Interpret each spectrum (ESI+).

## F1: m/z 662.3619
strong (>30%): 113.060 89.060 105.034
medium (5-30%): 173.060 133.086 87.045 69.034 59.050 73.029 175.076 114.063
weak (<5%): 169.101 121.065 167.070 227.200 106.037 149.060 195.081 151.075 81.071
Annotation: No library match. No confident formula. Small ions: 89.060 C4H9O2+, 87.045 C4H7O2+, 73.029 C3H5O2+, 59.050 C3H7O+. Possible markers: 89.060 (polyethylene glycol unit). RT = 22.4 min

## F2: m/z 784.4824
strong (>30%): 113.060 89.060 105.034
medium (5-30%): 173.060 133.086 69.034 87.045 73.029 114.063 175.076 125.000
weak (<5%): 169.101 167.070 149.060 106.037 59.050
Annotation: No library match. No confident formula. Small ions: 89.060 C4H9O2+, 87.045 C4H7O2+, 73.029 C3H5O2+. Possible markers: 89.060 (polyethylene glycol unit). RT = 22.3 min

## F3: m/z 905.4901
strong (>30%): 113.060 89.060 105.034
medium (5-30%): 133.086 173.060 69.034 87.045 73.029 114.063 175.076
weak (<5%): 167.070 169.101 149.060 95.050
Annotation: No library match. No confident formula. Small ions: 89.060 C4H9O2+, 87.045 C4H7O2+, 73.029 C3H5O2+. Possible markers: 89.060 (polyethylene glycol unit). RT = 22.4 min

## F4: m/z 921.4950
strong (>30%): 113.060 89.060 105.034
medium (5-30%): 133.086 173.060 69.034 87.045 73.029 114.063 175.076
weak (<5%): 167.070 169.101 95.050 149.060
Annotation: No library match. No confident formula. Small ions: 89.060 C4H9O2+, 87.045 C4H7O2+, 73.029 C3H5O2+. Possible markers: 89.060 (polyethylene glycol unit). RT = 22.4 min

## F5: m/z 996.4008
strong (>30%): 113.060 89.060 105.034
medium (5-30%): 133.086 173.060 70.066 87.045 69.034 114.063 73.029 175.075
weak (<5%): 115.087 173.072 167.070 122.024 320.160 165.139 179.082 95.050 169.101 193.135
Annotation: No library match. No confident formula. Small ions: 89.060 C4H9O2+, 87.045 C4H7O2+, 73.029 C3H5O2+, 70.066 C4H8N+. Possible markers: 89.060 (polyethylene glycol unit). RT = 22.3 min

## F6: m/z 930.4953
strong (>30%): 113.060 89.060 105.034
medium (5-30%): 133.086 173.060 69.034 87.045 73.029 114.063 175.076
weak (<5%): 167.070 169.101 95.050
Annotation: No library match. No confident formula. Small ions: 89.060 C4H9O2+, 87.045 C4H7O2+, 73.029 C3H5O2+. Possible markers: 89.060 (polyethylene glycol unit). RT = 22.4 min

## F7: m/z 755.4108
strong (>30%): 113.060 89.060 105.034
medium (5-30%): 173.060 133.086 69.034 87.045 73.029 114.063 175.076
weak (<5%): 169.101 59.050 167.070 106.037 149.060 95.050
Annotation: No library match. No confident formula. Small ions: 89.060 C4H9O2+, 87.045 C4H7O2+, 73.029 C3H5O2+. Possible markers: 89.060 (polyethylene glycol unit). RT = 22.4 min

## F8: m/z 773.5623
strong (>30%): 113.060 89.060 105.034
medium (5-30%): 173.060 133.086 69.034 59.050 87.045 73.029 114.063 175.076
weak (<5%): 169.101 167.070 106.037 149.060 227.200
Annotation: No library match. No confident formula. Small ions: 89.060 C4H9O2+, 87.045 C4H7O2+, 73.029 C3H5O2+, 59.050 C3H7O+. Possible markers: 89.060 (polyethylene glycol unit). RT = 22.3 min

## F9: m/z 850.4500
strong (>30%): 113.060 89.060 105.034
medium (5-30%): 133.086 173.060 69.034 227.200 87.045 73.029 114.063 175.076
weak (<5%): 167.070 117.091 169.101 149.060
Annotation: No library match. No confident formula. Small ions: 89.060 C4H9O2+, 87.045 C4H7O2+, 73.029 C3H5O2+. Possible markers: 89.060 (polyethylene glycol unit). RT = 22.3 min

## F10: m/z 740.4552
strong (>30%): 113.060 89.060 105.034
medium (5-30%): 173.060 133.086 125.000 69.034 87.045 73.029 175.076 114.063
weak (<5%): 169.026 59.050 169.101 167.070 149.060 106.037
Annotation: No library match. No confident formula. Small ions: 89.060 C4H9O2+, 87.045 C4H7O2+, 73.029 C3H5O2+. Possible markers: 89.060 (polyethylene glycol unit). RT = 22.4 min

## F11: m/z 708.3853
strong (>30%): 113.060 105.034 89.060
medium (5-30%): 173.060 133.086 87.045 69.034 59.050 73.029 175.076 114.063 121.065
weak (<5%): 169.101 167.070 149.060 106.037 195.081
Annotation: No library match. No confident formula. Small ions: 89.060 C4H9O2+, 87.045 C4H7O2+, 73.029 C3H5O2+, 59.050 C3H7O+. Possible markers: 89.060 (polyethylene glycol unit). RT = 22.4 min

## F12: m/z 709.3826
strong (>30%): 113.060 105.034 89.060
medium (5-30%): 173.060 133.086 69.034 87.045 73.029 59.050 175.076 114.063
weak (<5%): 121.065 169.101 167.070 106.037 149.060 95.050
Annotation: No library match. Formula candidates: C37H57O13+, score 0.21. Small ions: 89.060 C4H9O2+, 87.045 C4H7O2+, 73.029 C3H5O2+, 59.050 C3H7O+. Possible markers: 89.060 (polyethylene glycol unit). RT = 22.4 min

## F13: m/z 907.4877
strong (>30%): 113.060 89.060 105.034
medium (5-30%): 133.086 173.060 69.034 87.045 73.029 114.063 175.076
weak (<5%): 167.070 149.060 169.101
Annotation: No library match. No confident formula. Small ions: 89.060 C4H9O2+, 87.045 C4H7O2+, 73.029 C3H5O2+. Possible markers: 89.060 (polyethylene glycol unit). RT = 22.3 min

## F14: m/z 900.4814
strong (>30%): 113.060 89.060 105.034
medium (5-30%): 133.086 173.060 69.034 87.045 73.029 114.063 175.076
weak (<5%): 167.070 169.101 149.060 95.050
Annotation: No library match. No confident formula. Small ions: 89.060 C4H9O2+, 87.045 C4H7O2+, 73.029 C3H5O2+. Possible markers: 89.060 (polyethylene glycol unit). RT = 22.4 min

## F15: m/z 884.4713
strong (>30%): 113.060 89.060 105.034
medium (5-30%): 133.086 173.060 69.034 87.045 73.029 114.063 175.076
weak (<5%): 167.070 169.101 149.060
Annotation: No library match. No confident formula. Small ions: 89.060 C4H9O2+, 87.045 C4H7O2+, 73.029 C3H5O2+. Possible markers: 89.060 (polyethylene glycol unit). RT = 22.4 min

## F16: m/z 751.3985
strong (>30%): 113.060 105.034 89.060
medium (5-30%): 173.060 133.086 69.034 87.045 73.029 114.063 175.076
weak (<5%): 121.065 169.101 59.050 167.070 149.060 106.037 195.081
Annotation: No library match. No confident formula. Small ions: 89.060 C4H9O2+, 87.045 C4H7O2+, 73.029 C3H5O2+. Possible markers: 89.060 (polyethylene glycol unit). RT = 22.4 min

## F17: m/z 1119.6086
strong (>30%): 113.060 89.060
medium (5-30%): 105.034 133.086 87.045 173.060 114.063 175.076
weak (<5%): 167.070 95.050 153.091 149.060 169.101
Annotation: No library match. No confident formula. Small ions: 89.060 C4H9O2+, 87.045 C4H7O2+. Possible markers: 89.060 (polyethylene glycol unit). RT = 22.4 min

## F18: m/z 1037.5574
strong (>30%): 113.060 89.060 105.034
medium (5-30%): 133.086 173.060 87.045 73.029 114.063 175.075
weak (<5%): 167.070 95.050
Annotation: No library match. No confident formula. Small ions: 89.060 C4H9O2+, 87.045 C4H7O2+, 73.029 C3H5O2+. Possible markers: 89.060 (polyethylene glycol unit). RT = 22.3 min

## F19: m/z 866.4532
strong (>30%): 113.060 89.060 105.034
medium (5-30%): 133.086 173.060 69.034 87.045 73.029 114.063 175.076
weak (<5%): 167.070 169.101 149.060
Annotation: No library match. No confident formula. Small ions: 89.060 C4H9O2+, 87.045 C4H7O2+, 73.029 C3H5O2+. Possible markers: 89.060 (polyethylene glycol unit). RT = 22.4 min

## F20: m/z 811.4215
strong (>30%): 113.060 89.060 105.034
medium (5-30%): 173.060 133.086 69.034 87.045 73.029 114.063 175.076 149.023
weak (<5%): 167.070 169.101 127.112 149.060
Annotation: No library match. No confident formula. Small ions: 89.060 C4H9O2+, 87.045 C4H7O2+, 73.029 C3H5O2+. Possible markers: 89.060 (polyethylene glycol unit). RT = 22.4 min

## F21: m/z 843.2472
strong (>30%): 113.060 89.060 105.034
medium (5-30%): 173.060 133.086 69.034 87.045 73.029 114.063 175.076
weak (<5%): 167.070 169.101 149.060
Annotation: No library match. No confident formula. Small ions: 89.060 C4H9O2+, 87.045 C4H7O2+, 73.029 C3H5O2+. Possible markers: 89.060 (polyethylene glycol unit). RT = 22.5 min

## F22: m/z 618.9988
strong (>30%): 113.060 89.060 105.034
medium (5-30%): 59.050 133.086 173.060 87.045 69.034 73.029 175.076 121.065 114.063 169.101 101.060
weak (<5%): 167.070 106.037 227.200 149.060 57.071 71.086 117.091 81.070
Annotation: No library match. No confident formula. Small ions: 89.060 C4H9O2+, 87.045 C4H7O2+, 73.029 C3H5O2+, 59.050 C3H7O+. Possible markers: 89.060 (polyethylene glycol unit). RT = 22.3 min

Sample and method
Source: Theonella swinhoei
MS platform: Q Exactive
Strain: yellow chemotype
Data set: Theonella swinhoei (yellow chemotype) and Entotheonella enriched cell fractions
